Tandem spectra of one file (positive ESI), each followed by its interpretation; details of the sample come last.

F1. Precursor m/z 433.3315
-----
71.0859 ... 100 [C5H11+]
85.1014 ... 83 [C6H13+]
149.0234 ... 65 [C8H5O3+]
57.0705 ... 60 [C4H9+]
119.0857 ... 48 [C9H11+]
85.8697 ... 4
395.2793 ... 4
167.0348 ... 4
168.9379 ... 3
51.9339 ... 3
56.8909 ... 2
-----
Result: C27H45O4+; most likely C27H44O4 as [M+H]+. No structure assigned. Likely class: Benzene and substituted derivatives. Elutes at 671 s.
Ranked candidates for C27H44O4 [M+H]+: CC(C)CCCCCCCOC(=O)c1ccccc1C(=O)OCCCCCCC(C)C (14%); 2-O-decyl 1-O-nonyl benzene-1,2-dicarboxylate, CCCCCCCCCCOC(=O)c1ccccc1C(=O)OCCCCCCCCC (9%); none of these (77%)

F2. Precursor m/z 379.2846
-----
347.2583 ... 100 [C22H35O3+]
379.2836 ... 36 [C23H39O4+ precursor]
69.0702 ... 30 [C5H9+]
209.1535 ... 22 [C13H21O2+]
107.0857 ... 17 [C8H11+]
181.1593 ... 13 [C12H21O+]
95.0859 ... 12 [C7H11+]
101.0962 ... 11 [C6H13O+]
93.0699 ... 10 [C7H9+]
81.0700 ... 10 [C6H9+]
149.1322 ... 9 [C11H17+]
135.1171 ... 9 [C10H15+]
338.3417 ... 8
57.0706 ... 7 [C4H9+]
165.0924 ... 7
329.2481 ... 7 [C22H33O2+]
179.1438 ... 6 [C12H19O+]
121.1012 ... 6
109.1012 ... 6 [C8H13+]
137.0962 ... 6 [C9H13O+]
135.0807 ... 5 [C9H11O+]
276.2198 ... 5
191.1455 ... 5
83.0858 ... 5 [C6H11+]
248.2647 ... 5
159.0213 ... 5
67.0546 ... 4 [C5H7+]
-----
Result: C23H39O4+; most likely C23H38O4 as [M+H]+. No structure assigned. Elutes at 669 s.

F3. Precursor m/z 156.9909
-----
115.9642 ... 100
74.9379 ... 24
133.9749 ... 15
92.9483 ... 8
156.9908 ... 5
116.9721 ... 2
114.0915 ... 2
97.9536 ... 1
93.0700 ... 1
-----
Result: Reads as inorganic or metal-containing ion. Elutes at 652 s.

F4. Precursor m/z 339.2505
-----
339.2508 ... 100 [C18H36NaO4+ precursor]
137.0575 ... 72 [C6H10NaO2+]
251.1973 ... 33
237.1826 ... 25 [C13H26NaO2+]
209.1156 ... 18 [C10H18NaO3+]
321.2413 ... 18 [C18H34NaO3+]
95.0859 ... 15 [C7H11+]
237.1470 ... 12 [C12H22NaO3+]
123.0420 ... 12 [C5H8NaO2+]
223.1312 ... 11 [C11H20NaO3+]
81.0704 ... 10 [C6H9+]
69.0704 ... 8 [C5H9+]
83.0857 ... 8 [C6H11+]
251.1624 ... 7 [C13H24NaO3+]
67.0549 ... 7 [C5H7+]
80.0239 ... 6
109.1017 ... 6 [C8H13+]
167.1048 ... 6 [C8H16NaO2+]
57.0706 ... 6 [C4H9+]
322.3196 ... 6
107.9417 ... 6
304.3072 ... 5
181.1203 ... 5 [C9H18NaO2+]
251.1741 ... 5
55.0550 ... 5 [C4H7+]
128.1722 ... 5
197.9207 ... 5
125.0591 ... 5 [C7H9O2+]
111.0436 ... 4 [C6H7O2+]
-----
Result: Ion formula probably C18H36NaO4+. This scan alone may not settle the call. Elutes at 656 s.
Ranked candidates for C18H36O4 [M+Na]+: 9,10-Dihydroxystearic acid, CCCCCCCCC(O)C(O)CCCCCCCC(=O)O (12%); none of these (88%)

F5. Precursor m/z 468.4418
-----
468.4417 ... 100 [C29H58NO3+ precursor]
368.3527 ... 78 [C23H46NO2+]
311.2948 ... 57 [C20H39O2+]
102.0915 ... 21 [C5H12NO+]
62.0606 ... 19 [C2H8NO+]
328.3216 ... 11 [C20H42NO2+]
85.0650 ... 9 [C5H9O+]
123.1169 ... 7 [C9H15+]
84.0811 ... 4 [C5H10N+]
57.0704 ... 4 [C4H9+]
81.0701 ... 3 [C6H9+]
83.0854 ... 2
412.3784 ... 2
128.1067 ... 2
95.0854 ... 2
184.1689 ... 2
67.0546 ... 1
71.0858 ... 1
394.3705 ... 1
313.2765 ... 1
109.1010 ... 1
59.0494 ... 1
-----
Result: [M+H]+ of C29H57NO3; probably CCCCCCCCCCCCCCCCCC(=O)OCCN1C(C)(C)CC(O)CC1(C)C or a near isomer. Likely class: Fatty Acyls. Elutes at 654 s.
Ranked candidates for C29H57NO3 [M+H]+: CCCCCCCCCCCCCCCCCC(=O)OCCN1C(C)(C)CC(O)CC1(C)C (72%); none of these (28%)

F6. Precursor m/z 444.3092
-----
199.0732 ... 100 [C6H16O5P+]
299.1621 ... 89 [C12H28O6P+]
399.2506 ... 76 [C18H40O7P+]
57.0704 ... 42 [C4H9+]
101.0964 ... 30 [C6H13O+]
55.0549 ... 24 [C4H7+]
83.0857 ... 24 [C6H11+]
143.0104 ... 13 [C2H8O5P+]
98.9848 ... 10 [H4O4P+]
59.0497 ... 5 [C3H7O+]
143.1396 ... 5
192.1141 ... 5
125.0002 ... 5 [C2H6O4P+]
119.0858 ... 4 [C9H11+]
97.0665 ... 4
54.9286 ... 3
-----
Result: C20H47NO7P+; most likely C20H43O7P as [M+NH4]+. No structure assigned. Likely class: Organic phosphoric acids and derivatives. Elutes at 669 s.

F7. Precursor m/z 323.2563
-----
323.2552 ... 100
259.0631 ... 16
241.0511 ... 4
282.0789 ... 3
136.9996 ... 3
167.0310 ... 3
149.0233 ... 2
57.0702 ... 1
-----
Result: Composition C18H36NaO3+; not identified further. This ion alone may not settle the call. Elutes at 656 s.

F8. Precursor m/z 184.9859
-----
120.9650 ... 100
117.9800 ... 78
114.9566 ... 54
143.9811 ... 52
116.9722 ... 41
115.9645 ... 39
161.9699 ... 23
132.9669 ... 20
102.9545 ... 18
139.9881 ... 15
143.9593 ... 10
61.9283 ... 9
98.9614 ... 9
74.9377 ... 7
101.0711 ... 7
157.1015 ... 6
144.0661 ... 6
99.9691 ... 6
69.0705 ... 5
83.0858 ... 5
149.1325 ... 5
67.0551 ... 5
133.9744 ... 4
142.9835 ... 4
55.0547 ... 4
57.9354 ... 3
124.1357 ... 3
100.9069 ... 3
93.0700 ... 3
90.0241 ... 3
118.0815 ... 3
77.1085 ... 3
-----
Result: Reads as inorganic or metal-containing ion. Elutes at 649 s.

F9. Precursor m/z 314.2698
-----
95.0857 ... 100 [C7H11+]
81.0702 ... 99 [C6H9+]
109.1014 ... 97 [C8H13+]
67.0547 ... 65 [C5H7+]
279.2321 ... 54 [C18H31O2+]
123.1169 ... 50 [C9H15+]
137.1328 ... 15 [C10H17+]
121.1012 ... 10
83.0858 ... 10 [C6H11+]
69.0703 ... 8 [C5H9+]
261.2221 ... 7 [C18H29O+]
147.1171 ... 7 [C11H15+]
97.1014 ... 7 [C7H13+]
135.1171 ... 7 [C10H15+]
243.2114 ... 7 [C18H27+]
107.0858 ... 6 [C8H11+]
161.1329 ... 6 [C12H17+]
93.0701 ... 6 [C7H9+]
173.1324 ... 5
133.1013 ... 5 [C10H13+]
119.0858 ... 5 [C9H11+]
55.0549 ... 5 [C4H7+]
223.1702 ... 5
209.1539 ... 5
131.0860 ... 4 [C10H11+]
79.0546 ... 4
187.1481 ... 4
179.1433 ... 4
165.1279 ... 4
149.1327 ... 4
278.2191 ... 4
151.1480 ... 4
57.0705 ... 4
151.1122 ... 4
105.0699 ... 3
296.2295 ... 3
-----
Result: A weak lead: FA 18:2;O, C18H32O3, [M+NH4]+. Elutes at 655 s.

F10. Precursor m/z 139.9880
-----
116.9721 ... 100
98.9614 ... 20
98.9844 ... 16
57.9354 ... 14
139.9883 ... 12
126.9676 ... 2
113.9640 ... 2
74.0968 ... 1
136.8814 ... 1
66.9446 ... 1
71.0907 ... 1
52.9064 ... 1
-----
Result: Reads as inorganic or metal-containing ion. Elutes at 661 s.

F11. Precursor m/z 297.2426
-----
279.2324 ... 100 [C18H31O2+]
95.0857 ... 35 [C7H11+]
81.0702 ... 35 [C6H9+]
109.1013 ... 28 [C8H13+]
121.1014 ... 20
67.0545 ... 19 [C5H7+]
107.0854 ... 19 [C8H11+]
93.0700 ... 18 [C7H9+]
69.0703 ... 18 [C5H9+]
243.2106 ... 18 [C18H27+]
85.0650 ... 17 [C5H9O+]
57.0704 ... 16 [C4H9+]
135.1171 ... 16 [C10H15+]
261.2211 ... 16 [C18H29O+]
83.0857 ... 15 [C6H11+]
97.1013 ... 14 [C7H13+]
147.1169 ... 14 [C11H15+]
71.0859 ... 13 [C5H11+]
133.1013 ... 13 [C10H13+]
85.1014 ... 12 [C6H13+]
127.1120 ... 12 [C8H15O+]
97.0650 ... 10 [C6H9O+]
161.1327 ... 10 [C12H17+]
123.1171 ... 10 [C9H15+]
149.1331 ... 9 [C11H17+]
79.0545 ... 9 [C6H7+]
297.2424 ... 9 [C18H33O3+ precursor]
125.0959 ... 9 [C8H13O+]
71.0495 ... 8 [C4H7O+]
99.0806 ... 8 [C6H11O+]
57.0341 ... 8 [C3H5O+]
81.0336 ... 8 [C5H5O+]
131.0858 ... 8 [C10H11+]
105.0700 ... 7 [C8H9+]
137.1326 ... 7 [C10H17+]
203.1806 ... 7 [C15H23+]
-----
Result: A weak lead: FA 18:2;O, C18H32O3, [M+H]+. Elutes at 652 s.

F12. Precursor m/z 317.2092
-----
317.2091 ... 100 [C18H30NaO3+ precursor]
95.0858 ... 21 [C7H11+]
83.0858 ... 13 [C6H11+]
67.0547 ... 11 [C5H7+]
81.0703 ... 11 [C6H9+]
239.2382 ... 9
109.1011 ... 8 [C8H13+]
137.1324 ... 7 [C10H17+]
57.0706 ... 6 [C4H9+]
97.1011 ... 6 [C7H13+]
69.0703 ... 5 [C5H9+]
302.8997 ... 4
183.9372 ... 4
123.1173 ... 4 [C9H15+]
221.2273 ... 4 [C16H29+]
197.7621 ... 4
53.0730 ... 3
-----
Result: Ion formula probably C18H30NaO3+. Elutes at 670 s.

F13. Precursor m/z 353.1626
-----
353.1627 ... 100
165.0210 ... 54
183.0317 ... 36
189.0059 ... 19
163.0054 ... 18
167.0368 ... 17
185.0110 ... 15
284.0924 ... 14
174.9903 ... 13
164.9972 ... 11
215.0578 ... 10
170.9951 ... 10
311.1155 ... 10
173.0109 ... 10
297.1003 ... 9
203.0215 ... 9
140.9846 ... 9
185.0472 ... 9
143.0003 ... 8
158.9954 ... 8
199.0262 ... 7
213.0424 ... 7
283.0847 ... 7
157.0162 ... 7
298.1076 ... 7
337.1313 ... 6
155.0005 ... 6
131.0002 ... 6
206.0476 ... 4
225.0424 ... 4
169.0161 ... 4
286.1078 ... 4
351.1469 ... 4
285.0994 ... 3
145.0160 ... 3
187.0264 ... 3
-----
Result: Reads as metal adduct ion. Elutes at 657 s.

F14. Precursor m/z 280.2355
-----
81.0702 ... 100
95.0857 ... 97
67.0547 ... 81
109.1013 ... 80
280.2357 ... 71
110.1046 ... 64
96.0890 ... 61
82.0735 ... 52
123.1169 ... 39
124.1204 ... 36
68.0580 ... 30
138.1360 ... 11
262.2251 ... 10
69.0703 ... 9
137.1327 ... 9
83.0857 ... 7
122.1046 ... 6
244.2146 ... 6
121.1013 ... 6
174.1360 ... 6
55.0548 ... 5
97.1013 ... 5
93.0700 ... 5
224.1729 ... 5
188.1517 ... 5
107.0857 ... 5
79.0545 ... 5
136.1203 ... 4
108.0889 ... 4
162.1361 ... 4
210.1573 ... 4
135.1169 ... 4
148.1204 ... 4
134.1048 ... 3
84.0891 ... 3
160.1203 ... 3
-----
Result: Composition C18H31O2+; not identified further. The selected precursor is its M+1 isotope peak. Elutes at 657 s.

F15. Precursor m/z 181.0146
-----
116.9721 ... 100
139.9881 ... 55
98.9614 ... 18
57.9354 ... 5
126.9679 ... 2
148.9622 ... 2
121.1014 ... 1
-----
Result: Reads as inorganic or metal-containing ion. Elutes at 660 s.

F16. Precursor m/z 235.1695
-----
235.1696 ... 100 [C15H23O2+ precursor]
179.1068 ... 20 [C11H15O2+ from *c1cc(C=O)cc(C(C)(C)C)c1O]
57.0704 ... 12 [C4H9+ from *C(C)(C)C]
81.0702 ... 1
95.0858 ... 1
-----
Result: Likely 3,5-Ditert-butyl-4-hydroxybenzaldehyde, CC(C)(C)c1cc(C=O)cc(C(C)(C)C)c1O (C15H22O2, [M+H]+). Elutes at 662 s.
Ranked candidates for C15H22O2 [M+H]+: 3,5-Ditert-butyl-4-hydroxybenzaldehyde, CC(C)(C)c1cc(C=O)cc(C(C)(C)C)c1O (88%); 3,5-Di-tert-butylsalicylaldehyde, CC(C)(C)c1cc(C=O)c(O)c(C(C)(C)C)c1 (6%); none of these (6%)

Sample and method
MS platform: Q Exactive
Material: Lettuce
Extract: methanol-water 1:1
Method: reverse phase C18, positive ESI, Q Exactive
Study: Burger ingredients common human diet
Tags: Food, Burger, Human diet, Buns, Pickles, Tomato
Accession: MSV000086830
